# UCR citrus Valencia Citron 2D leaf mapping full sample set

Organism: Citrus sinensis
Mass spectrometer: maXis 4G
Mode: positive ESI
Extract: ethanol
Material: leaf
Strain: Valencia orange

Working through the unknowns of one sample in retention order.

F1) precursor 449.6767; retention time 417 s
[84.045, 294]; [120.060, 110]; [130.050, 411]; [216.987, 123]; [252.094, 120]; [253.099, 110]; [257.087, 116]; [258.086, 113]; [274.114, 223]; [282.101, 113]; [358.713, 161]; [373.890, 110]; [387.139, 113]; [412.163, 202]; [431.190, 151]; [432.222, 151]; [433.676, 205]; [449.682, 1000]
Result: Not annotated.

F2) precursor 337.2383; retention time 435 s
[109.064, 75] "C7H9O+"; [113.059, 423] "C6H9O2+"; [121.063, 68]; [136.082, 43]; [170.918, 44]; [217.159, 75] "C15H21O+"; [273.188, 167]; [277.173, 52]; [291.196, 1000] "C18H27O3+ (C2H6O lost)"; [291.233, 92] "C19H31O2+ (CH2O2 lost)"; [292.197, 188]; [316.856, 41]; [319.223, 171]; [320.221, 67]; [337.236, 230] "C20H33O4+ precursor"
Result: Ion formula C20H33O4+; adduct and structure open. This scan alone may not settle the call. Estimated probability 0.95.

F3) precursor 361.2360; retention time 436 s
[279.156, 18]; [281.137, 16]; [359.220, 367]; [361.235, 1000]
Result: Best ion formula, uncertain: C20H34NaO4+. This scan alone may not settle the call.

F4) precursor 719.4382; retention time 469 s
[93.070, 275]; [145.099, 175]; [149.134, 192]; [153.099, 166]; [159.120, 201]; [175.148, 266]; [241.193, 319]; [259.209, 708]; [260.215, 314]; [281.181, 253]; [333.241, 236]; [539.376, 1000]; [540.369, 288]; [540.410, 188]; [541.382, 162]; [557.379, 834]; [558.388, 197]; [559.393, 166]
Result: Losses from the precursor: C6H12O6 to 539.376.

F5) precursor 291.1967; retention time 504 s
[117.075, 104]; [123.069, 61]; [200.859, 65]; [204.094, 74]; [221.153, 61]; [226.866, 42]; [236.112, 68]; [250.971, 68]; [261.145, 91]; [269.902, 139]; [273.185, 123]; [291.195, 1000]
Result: Ion formula C18H27O3+; adduct and structure open. Possibly formed in the source.

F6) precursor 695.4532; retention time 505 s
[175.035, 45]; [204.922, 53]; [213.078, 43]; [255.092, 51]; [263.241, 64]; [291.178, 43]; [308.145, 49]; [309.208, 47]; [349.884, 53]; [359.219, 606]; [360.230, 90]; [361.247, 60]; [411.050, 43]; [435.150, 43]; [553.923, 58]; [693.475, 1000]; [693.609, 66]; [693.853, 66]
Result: Ion formula C40H64NaO8+; adduct and structure open. This ion alone may not settle the call.

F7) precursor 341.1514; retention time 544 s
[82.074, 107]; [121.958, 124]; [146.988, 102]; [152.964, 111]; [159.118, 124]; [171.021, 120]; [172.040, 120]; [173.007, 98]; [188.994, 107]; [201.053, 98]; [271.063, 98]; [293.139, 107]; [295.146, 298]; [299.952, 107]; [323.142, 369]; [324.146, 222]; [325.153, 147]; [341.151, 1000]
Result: Losses from the precursor: H2O to 323.142, CH2O2 to 295.146.

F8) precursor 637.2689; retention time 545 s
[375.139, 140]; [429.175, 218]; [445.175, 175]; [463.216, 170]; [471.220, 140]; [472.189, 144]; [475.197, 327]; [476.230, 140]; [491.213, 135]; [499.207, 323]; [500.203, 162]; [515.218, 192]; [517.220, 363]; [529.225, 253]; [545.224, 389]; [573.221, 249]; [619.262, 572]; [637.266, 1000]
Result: Losses from the precursor: C6H10O4 to 491.213.

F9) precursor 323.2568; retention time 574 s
[79.057, 163]; [81.069, 102] "C6H9+"; [99.077, 85]; [107.088, 89]; [113.096, 77] "C7H13O+"; [121.099, 187]; [135.120, 211]; [141.140, 85]; [147.116, 85] "C11H15+"; [161.148, 138]; [175.106, 77]; [177.126, 89] "C12H17O+"; [230.856, 81]; [236.825, 134]; [275.904, 81]; [277.217, 1000] "C18H29O2+ (C2H6O lost)"; [281.963, 110]; [323.261, 309]
Result: C20H35O3+; most likely C20H34O3 as [M+H]+. No structure assigned. Class: Fatty Acyls. Estimated probability 0.81.

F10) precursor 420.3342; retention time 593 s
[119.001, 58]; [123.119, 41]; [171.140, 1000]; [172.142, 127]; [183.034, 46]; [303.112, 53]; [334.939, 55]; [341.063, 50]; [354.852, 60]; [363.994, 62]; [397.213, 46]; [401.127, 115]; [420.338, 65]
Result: Best ion formula, uncertain: C22H46NO6+. This ion alone may not settle the call. Some main peaks are unassigned, so the spectrum may be mixed.

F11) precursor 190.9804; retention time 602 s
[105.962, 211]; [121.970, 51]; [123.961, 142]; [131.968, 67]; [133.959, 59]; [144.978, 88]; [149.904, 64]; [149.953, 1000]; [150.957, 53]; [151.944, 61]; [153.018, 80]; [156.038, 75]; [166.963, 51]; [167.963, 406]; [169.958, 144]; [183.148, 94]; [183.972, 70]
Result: Reads as inorganic or metal-containing ion. Estimated probability 0.80.

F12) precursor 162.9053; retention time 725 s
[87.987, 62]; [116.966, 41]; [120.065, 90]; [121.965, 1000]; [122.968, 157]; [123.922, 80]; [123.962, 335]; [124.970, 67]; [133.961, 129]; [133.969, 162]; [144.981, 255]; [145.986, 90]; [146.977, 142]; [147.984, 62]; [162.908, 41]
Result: Reads as inorganic or metal-containing ion. Estimated probability 0.80.

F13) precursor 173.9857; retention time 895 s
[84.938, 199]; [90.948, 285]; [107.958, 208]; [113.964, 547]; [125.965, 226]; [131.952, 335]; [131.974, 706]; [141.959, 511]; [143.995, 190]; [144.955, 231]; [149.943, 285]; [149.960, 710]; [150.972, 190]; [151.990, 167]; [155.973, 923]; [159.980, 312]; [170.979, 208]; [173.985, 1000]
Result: Reads as inorganic or metal-containing ion. This scan alone may not settle the call. Estimated probability 0.77.
